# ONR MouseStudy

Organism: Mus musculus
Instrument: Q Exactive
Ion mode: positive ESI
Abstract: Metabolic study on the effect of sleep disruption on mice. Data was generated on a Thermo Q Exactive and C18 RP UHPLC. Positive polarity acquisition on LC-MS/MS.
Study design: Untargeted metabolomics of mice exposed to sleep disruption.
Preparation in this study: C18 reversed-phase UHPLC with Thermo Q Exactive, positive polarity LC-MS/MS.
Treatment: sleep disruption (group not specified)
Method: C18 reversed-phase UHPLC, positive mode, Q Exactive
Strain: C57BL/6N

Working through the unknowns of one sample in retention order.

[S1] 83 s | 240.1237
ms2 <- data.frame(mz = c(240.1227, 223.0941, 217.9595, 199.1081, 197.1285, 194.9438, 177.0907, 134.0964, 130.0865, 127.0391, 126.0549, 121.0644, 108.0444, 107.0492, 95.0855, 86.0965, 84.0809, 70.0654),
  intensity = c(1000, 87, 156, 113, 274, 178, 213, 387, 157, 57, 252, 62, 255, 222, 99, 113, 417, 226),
  annotation = c("precursor", NA, NA, NA, NA, NA, "C11H13O2+ loss of CH5NO2", "C9H12N+", "C6H12NO2+", "C6H7O3+", "C6H8NO2+", "C8H9O+", "C6H6NO+", "C7H7O+", "C7H11+", "C5H12N+", "C5H10N+", "C4H8N+"))
-> Ion formula C12H18NO4+; adduct and structure open. This scan alone may not settle the call.
Candidates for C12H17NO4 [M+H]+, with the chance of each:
  CCc1c(O)c(=O)ccn1CCCCC(=O)O (in silico), p=16%
  other, p=84%

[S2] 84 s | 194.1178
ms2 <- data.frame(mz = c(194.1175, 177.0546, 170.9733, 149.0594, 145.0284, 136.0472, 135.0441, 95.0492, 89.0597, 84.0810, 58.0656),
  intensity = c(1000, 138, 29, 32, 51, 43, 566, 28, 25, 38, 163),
  annotation = c("precursor", NA, NA, "C9H9O2+ loss of C2H7N", NA, NA, "C8H7O2+ loss of C3H9N", "C6H7O+ loss of C5H9NO", NA, "C5H10N+", "C3H8N+"))
-> Tentative composition C11H16NO2+.
Candidates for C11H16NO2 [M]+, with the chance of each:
  (4-carboxyphenyl)methyl-trimethylazanium, C[N+](C)(C)Cc1ccc(C(=O)O)cc1, p=16%
  other, p=84%

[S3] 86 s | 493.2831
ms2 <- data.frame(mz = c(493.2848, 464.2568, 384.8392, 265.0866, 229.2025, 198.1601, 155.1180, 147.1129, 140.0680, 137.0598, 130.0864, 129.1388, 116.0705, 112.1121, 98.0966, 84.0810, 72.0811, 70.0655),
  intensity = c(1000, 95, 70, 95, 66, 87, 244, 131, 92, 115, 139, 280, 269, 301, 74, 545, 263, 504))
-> By mass alone: 155.1180 C8H15N2O+, 147.1129 C6H15N2O2+, 130.0864 C6H12NO2+, 129.1388 C7H17N2+, 116.0705 C5H10NO2+, 112.1121 C7H14N+, 98.0966 C6H12N+, 84.0810 C5H10N+, 72.0811 C4H10N+, 70.0655 C4H8N+. No formula scored well. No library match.

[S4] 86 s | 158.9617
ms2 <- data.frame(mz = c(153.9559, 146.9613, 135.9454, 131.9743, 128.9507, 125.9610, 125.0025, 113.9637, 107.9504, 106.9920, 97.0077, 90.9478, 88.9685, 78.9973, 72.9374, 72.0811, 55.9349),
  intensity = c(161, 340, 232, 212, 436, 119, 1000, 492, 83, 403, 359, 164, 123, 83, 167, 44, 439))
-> Likely inorganic or metal-containing ion.

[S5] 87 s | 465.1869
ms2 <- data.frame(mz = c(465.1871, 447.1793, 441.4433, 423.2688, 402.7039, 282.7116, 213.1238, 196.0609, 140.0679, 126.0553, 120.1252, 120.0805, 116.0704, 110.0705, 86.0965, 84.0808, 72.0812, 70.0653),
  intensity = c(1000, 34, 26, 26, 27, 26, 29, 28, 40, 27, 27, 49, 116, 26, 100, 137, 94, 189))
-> By mass alone: 126.0553 C6H8NO2+, 120.0805 C8H10N+, 116.0704 C5H10NO2+, 110.0705 C5H8N3+, 86.0965 C5H12N+, 84.0808 C5H10N+, 72.0812 C4H10N+, 70.0653 C4H8N+. No formula scored well. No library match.

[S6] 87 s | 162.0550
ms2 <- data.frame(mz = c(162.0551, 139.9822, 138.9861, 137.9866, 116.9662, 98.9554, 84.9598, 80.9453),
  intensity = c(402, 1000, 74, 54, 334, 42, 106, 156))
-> Reads as magnesium adduct ion (MgC3H12N3OS+).

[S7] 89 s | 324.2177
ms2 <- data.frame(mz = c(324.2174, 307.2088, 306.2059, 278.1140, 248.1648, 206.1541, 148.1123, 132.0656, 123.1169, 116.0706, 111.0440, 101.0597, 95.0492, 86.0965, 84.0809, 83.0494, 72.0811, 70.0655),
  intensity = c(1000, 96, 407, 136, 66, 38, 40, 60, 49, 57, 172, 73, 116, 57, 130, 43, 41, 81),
  annotation = c("precursor", NA, "C18H28NO3+ loss of H2O", NA, "C15H22NO2+ loss of C3H8O2", "C13H20NO+", "C10H14N+", "C5H10NO3+", "C9H15+", "C5H10NO2+", "C6H7O2+", "C5H9O2+", "C6H7O+", "C5H12N+", "C5H10N+", "C5H7O+", "C4H10N+", "C4H8N+"))
-> Tentative composition C18H30NO4+.

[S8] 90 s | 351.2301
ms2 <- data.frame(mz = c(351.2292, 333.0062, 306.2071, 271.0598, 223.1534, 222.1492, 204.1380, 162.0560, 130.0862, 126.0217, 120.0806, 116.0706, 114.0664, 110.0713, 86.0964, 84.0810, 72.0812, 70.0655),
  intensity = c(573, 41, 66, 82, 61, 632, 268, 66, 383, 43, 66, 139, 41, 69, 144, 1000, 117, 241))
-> By mass alone: 120.0806 C8H10N+, 116.0706 C5H10NO2+, 110.0713 C5H8N3+, 86.0964 C5H12N+, 84.0810 C5H10N+, 72.0812 C4H10N+, 70.0655 C4H8N+. No formula scored well. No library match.

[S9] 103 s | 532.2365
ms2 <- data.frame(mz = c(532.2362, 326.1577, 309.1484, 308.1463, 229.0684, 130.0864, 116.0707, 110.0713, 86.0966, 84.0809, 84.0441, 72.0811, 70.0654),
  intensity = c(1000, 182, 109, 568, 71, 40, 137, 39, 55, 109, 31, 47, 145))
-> By mass alone: 130.0864 C6H12NO2+, 116.0707 C5H10NO2+, 110.0713 C5H8N3+, 86.0966 C5H12N+, 84.0809 C5H10N+, 84.0441 C4H6NO+, 72.0811 C4H10N+, 70.0654 C4H8N+. No formula scored well. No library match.

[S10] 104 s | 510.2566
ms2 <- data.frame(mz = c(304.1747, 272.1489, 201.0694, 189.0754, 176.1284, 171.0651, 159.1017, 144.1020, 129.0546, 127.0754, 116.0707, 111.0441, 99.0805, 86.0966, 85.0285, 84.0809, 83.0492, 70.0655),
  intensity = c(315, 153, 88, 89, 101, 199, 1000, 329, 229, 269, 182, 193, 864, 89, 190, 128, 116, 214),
  annotation = c("C14H26NO6+", "C13H22NO5+", "C16H9+", "C8H13O5+", "C8H18NO3+", "C8H11O4+", "C8H15O3+", NA, "C6H9O3+", "C7H11O2+", NA, "C6H7O2+", "C6H11O+", NA, "C4H5O2+", NA, "C5H7O+", NA))
-> Tentative composition C22H40NO12+. This scan alone may not settle the call.

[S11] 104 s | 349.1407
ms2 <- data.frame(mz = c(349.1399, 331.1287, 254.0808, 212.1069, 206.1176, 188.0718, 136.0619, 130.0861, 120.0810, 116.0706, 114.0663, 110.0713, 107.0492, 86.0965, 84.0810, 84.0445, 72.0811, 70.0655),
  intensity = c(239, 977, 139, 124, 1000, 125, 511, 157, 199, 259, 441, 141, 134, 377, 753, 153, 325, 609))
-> Ranked ion formulas (unconfirmed): C18H17N6O2+ (90% of fragment height). Top candidate: [M+H]+ of C18H16N6O2. Under C18H17N6O2+: assigned ions: 331.1287 C18H15N6O+, 212.1069 C14H14NO+, 136.0619 C5H6N5+, 120.0810 C8H10N+, 116.0706 C5H10NO2+, 114.0663 C4H8N3O+, 110.0713 C5H8N3+, 107.0492 C7H7O+, 84.0810 C5H10N+, 84.0445 C4H6NO+, 72.0811 C4H10N+, 70.0655 C4H8N+. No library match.

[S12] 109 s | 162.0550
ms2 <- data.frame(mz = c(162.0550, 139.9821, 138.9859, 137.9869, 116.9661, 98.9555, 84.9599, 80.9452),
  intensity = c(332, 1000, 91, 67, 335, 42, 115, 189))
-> Ion formula C9H8NO2+; adduct and structure open. May be an in-source fragment. Much of the strong signal is not assigned to this ion.

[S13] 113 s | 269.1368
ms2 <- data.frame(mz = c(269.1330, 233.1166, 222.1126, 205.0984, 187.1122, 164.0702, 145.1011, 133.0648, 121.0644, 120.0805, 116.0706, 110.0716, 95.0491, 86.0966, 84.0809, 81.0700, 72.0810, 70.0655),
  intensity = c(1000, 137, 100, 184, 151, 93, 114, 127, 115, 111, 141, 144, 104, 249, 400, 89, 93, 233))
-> Precursor loses 2 H2O to 233.1166. By mass alone: 145.1011 C11H13+, 120.0805 C8H10N+, 116.0706 C5H10NO2+, 86.0966 C5H12N+, 84.0809 C5H10N+, 81.0700 C6H9+, 72.0810 C4H10N+, 70.0655 C4H8N+. No formula scored well. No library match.

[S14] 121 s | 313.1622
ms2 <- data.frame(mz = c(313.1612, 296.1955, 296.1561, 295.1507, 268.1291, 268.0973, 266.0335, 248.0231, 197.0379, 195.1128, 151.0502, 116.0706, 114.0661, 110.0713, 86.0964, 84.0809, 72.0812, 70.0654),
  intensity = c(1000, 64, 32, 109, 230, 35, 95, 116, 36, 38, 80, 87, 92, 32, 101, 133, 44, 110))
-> Precursor loses H2O to 295.1507. By mass alone: 116.0706 C5H10NO2+, 114.0661 C4H8N3O+, 86.0964 C5H12N+, 84.0809 C5H10N+, 72.0812 C4H10N+, 70.0654 C4H8N+. No formula scored well. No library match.

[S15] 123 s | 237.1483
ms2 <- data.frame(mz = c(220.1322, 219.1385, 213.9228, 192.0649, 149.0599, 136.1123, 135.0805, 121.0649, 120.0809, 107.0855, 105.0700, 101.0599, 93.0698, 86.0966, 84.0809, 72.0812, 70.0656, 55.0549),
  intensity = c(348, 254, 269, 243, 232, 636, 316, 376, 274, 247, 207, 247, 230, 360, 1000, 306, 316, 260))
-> Precursor loses H2O to 219.1385. By mass alone: 135.0805 C9H11O+, 121.0649 C8H9O+, 107.0855 C8H11+, 105.0700 C8H9+, 101.0599 C5H9O2+, 93.0698 C7H9+, 86.0966 C5H12N+, 84.0809 C5H10N+, 72.0812 C4H10N+, 70.0656 C4H8N+, 55.0549 C4H7+. No formula scored well. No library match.

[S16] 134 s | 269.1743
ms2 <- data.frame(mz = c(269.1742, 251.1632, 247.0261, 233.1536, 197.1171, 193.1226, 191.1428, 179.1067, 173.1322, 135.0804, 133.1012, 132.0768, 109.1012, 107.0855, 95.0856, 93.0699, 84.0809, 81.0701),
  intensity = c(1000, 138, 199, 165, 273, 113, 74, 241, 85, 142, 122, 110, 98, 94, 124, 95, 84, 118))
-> Precursor loses H2O to 251.1632, 2 H2O to 233.1536. By mass alone: 109.1012 C8H13+, 107.0855 C8H11+, 95.0856 C7H11+, 93.0699 C7H9+, 84.0809 C5H10N+, 81.0701 C6H9+. No formula scored well. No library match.

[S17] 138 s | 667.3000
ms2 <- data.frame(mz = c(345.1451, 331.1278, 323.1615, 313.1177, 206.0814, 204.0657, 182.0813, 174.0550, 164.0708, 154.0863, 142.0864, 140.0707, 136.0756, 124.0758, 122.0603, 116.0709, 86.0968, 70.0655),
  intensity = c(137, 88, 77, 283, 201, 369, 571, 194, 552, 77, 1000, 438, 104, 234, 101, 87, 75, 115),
  annotation = c("C18H21N2O5+", "C17H19N2O5+", "C16H23N2O5+", "C17H17N2O4+", "C11H12NO3+", "C11H10NO3+", "C9H12NO3+", "C10H8NO2+", "C9H10NO2+", "C8H12NO2+", "C7H12NO2+", "C7H10NO2+", "C8H10NO+", "C7H10NO+", "C7H8NO+", "C5H10NO2+", "C5H12N+", "C4H8N+"))
-> Tentative composition C34H43N4O10+.

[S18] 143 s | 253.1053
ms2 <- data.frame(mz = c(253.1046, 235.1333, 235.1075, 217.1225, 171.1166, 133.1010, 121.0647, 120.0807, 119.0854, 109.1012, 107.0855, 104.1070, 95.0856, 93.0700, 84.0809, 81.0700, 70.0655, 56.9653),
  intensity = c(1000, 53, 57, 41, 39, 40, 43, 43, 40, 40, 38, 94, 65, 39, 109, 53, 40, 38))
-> By mass alone: 120.0807 C8H10N+, 119.0854 C9H11+, 109.1012 C8H13+, 107.0855 C8H11+, 104.1070 C5H14NO+, 95.0856 C7H11+, 93.0700 C7H9+, 84.0809 C5H10N+, 81.0700 C6H9+, 70.0655 C4H8N+. No formula scored well. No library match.

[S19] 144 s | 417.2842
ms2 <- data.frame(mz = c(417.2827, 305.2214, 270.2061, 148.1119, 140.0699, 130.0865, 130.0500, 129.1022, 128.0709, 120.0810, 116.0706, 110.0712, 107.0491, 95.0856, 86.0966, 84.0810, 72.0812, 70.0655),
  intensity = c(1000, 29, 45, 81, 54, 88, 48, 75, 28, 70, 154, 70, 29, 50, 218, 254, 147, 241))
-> By mass alone: 148.1119 C10H14N+, 130.0865 C6H12NO2+, 130.0500 C5H8NO3+, 128.0709 C6H10NO2+, 120.0810 C8H10N+, 116.0706 C5H10NO2+, 110.0712 C5H8N3+, 95.0856 C7H11+, 86.0966 C5H12N+, 84.0810 C5H10N+, 72.0812 C4H10N+, 70.0655 C4H8N+. No formula scored well. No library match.

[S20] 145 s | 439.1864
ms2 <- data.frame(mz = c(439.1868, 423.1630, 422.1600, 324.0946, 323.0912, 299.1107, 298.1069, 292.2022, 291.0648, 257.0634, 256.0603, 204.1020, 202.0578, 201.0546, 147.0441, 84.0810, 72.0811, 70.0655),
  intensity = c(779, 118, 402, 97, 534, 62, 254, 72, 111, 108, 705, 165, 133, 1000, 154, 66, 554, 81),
  annotation = c("precursor", NA, "C24H24NO6+ loss of NH3", NA, "C19H15O5+", NA, "C17H16NO4+", NA, "C18H11O4+", NA, "C14H10NO4+", "C12H14NO2+", NA, "C12H9O3+", "C9H7O2+", "C5H10N+", "C4H10N+", "C4H8N+"))
-> Likely formula C24H26N2O6 ([M+H]+, ion C24H27N2O6+).

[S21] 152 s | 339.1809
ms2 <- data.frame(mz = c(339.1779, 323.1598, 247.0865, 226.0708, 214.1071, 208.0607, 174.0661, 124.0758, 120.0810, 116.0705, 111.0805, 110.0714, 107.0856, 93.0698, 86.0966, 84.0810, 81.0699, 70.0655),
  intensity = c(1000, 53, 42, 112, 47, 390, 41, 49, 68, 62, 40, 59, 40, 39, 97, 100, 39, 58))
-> By mass alone: 124.0758 C7H10NO+, 120.0810 C8H10N+, 116.0705 C5H10NO2+, 111.0805 C7H11O+, 107.0856 C8H11+, 93.0698 C7H9+, 86.0966 C5H12N+, 84.0810 C5H10N+, 81.0699 C6H9+, 70.0655 C4H8N+. No formula scored well. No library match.

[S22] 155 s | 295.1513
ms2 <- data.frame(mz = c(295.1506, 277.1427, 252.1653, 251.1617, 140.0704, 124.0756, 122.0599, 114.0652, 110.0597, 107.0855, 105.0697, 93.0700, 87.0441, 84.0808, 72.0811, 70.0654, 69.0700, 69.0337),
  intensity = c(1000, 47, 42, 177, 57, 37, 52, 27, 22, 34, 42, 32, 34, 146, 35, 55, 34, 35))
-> Precursor loses CO2 to 251.1617. By mass alone: 107.0855 C8H11+, 105.0697 C8H9+, 93.0700 C7H9+, 87.0441 C4H7O2+, 84.0808 C5H10N+, 72.0811 C4H10N+, 70.0654 C4H8N+, 69.0700 C5H9+, 69.0337 C4H5O+. No formula scored well. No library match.

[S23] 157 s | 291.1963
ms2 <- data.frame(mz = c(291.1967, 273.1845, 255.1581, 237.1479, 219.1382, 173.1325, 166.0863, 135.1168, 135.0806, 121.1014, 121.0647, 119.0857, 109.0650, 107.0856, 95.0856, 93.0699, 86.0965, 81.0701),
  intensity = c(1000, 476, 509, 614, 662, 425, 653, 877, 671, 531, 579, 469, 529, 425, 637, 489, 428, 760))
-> By mass alone: 173.1325 C13H17+, 135.1168 C10H15+, 135.0806 C9H11O+, 119.0857 C9H11+, 109.0650 C7H9O+, 107.0856 C8H11+, 95.0856 C7H11+, 93.0699 C7H9+, 86.0965 C5H12N+, 81.0701 C6H9+. No formula scored well. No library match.

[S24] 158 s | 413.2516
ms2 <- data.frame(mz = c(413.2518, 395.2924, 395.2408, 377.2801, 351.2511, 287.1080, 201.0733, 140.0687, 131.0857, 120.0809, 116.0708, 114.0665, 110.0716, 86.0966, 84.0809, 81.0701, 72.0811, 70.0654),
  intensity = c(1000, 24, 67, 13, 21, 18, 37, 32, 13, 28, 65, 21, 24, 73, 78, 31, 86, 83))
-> Precursor loses H2O to 395.2408. By mass alone: 131.0857 C10H11+, 120.0809 C8H10N+, 116.0708 C5H10NO2+, 86.0966 C5H12N+, 84.0809 C5H10N+, 81.0701 C6H9+, 72.0811 C4H10N+, 70.0654 C4H8N+. No formula scored well. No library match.

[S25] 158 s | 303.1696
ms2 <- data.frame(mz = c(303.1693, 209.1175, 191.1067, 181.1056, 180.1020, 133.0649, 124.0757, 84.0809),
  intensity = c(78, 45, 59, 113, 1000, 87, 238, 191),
  annotation = c("precursor", "C12H17O3+ loss of C5H6N2", "C12H15O2+", NA, "C10H14NO2+", "C9H9O+", "C7H10NO+", "C5H10N+"))
-> Tentative composition C17H23N2O3+.
